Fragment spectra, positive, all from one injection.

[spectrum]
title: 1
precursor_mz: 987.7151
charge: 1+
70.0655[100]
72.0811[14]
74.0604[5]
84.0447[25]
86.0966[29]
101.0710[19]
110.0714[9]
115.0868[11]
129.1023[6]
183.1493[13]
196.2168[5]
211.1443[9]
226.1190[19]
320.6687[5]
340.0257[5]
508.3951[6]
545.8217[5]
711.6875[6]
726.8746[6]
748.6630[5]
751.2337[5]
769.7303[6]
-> Small ions: 101.0710 C4H9N2O+, 86.0966 C5H12N+, 84.0447 C4H6NO+, 72.0811 C4H10N+, 70.0655 C4H8N+. Often a marker: 86.0966 (leucine or isoleucine immonium), 84.0447 (glutamate or glutamine fragment), 70.0655 (proline immonium); isomers are possible. Observed at 501 s.

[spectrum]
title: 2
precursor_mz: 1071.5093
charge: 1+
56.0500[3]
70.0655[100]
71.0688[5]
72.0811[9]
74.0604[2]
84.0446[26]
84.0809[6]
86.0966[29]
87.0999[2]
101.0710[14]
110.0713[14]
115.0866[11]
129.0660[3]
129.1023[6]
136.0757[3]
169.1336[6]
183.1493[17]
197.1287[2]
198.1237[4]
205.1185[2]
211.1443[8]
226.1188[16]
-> Small ions: 110.0713 C5H8N3+, 101.0710 C4H9N2O+, 86.0966 C5H12N+, 84.0446 C4H6NO+, 70.0655 C4H8N+. Often a marker: 86.0966 (leucine or isoleucine immonium), 84.0446 (glutamate or glutamine fragment), 70.0655 (proline immonium); isomers are possible. Observed at 227 s.

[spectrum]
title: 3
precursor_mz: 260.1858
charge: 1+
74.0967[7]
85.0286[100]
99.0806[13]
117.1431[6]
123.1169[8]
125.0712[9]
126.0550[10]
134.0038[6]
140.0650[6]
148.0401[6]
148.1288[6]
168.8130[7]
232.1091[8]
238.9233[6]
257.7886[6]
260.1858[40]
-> Fragment formulas: 126.0550 C6H8NO2+, 123.1169 C9H15+, 99.0806 C6H11O+, 85.0286 C4H5O2+, 74.0967 C4H12N+. Ion formula probably C13H26NO4+. (p = 0.83). Observed at 142 s.

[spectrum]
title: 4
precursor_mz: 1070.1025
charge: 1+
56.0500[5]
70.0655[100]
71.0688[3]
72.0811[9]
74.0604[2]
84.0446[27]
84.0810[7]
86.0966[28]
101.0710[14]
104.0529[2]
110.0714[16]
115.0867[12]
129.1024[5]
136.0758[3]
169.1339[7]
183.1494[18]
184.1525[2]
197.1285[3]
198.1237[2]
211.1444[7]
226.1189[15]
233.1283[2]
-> Small ions: 110.0714 C5H8N3+, 101.0710 C4H9N2O+, 86.0966 C5H12N+, 84.0446 C4H6NO+, 70.0655 C4H8N+. Often a marker: 110.0714 (histidine immonium), 86.0966 (leucine or isoleucine immonium), 84.0446 (glutamate or glutamine fragment); isomers are possible. Observed at 240 s.

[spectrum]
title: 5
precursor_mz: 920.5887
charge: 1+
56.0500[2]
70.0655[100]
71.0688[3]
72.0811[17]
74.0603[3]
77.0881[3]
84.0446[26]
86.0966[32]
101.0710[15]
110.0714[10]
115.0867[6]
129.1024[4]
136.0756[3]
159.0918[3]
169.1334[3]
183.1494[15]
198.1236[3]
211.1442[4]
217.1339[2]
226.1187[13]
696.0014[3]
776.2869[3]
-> Small ions: 101.0710 C4H9N2O+, 86.0966 C5H12N+, 84.0446 C4H6NO+, 72.0811 C4H10N+, 70.0655 C4H8N+. Often a marker: 86.0966 (leucine or isoleucine immonium), 84.0446 (glutamate or glutamine fragment), 70.0655 (proline immonium); isomers are possible. Observed at 279 s.

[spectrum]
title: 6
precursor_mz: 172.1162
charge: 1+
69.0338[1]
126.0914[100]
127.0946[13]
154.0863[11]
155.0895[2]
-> C8H15N2O2+; most likely C8H14N2O2 as [M+H]+. No structure assigned. The selected precursor is its M+1 isotope peak. (p = 0.72). Observed at 49 s.

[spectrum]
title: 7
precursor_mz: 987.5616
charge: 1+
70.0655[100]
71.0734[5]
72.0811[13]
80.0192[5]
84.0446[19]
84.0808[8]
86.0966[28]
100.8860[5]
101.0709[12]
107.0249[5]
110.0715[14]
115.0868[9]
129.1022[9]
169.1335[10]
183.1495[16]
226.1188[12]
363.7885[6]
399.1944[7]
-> Small ions: 110.0715 C5H8N3+, 86.0966 C5H12N+, 84.0446 C4H6NO+, 72.0811 C4H10N+, 70.0655 C4H8N+. Often a marker: 86.0966 (leucine or isoleucine immonium), 84.0446 (glutamate or glutamine fragment), 70.0655 (proline immonium); isomers are possible. Observed at 505 s.

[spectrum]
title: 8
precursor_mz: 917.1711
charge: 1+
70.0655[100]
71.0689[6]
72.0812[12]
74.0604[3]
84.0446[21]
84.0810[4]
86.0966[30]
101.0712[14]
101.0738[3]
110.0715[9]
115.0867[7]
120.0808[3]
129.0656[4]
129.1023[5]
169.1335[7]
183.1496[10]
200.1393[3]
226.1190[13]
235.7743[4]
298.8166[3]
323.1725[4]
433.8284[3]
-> Small ions: 101.0712 C4H9N2O+, 86.0966 C5H12N+, 84.0446 C4H6NO+, 72.0812 C4H10N+, 70.0655 C4H8N+. Often a marker: 86.0966 (leucine or isoleucine immonium), 84.0446 (glutamate or glutamine fragment), 70.0655 (proline immonium); isomers are possible. Observed at 503 s.

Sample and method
Organism or sample type: Homo sapiens
Instrument: Q Exactive
Material: human milk
Tags: Human milk, Breastmilk
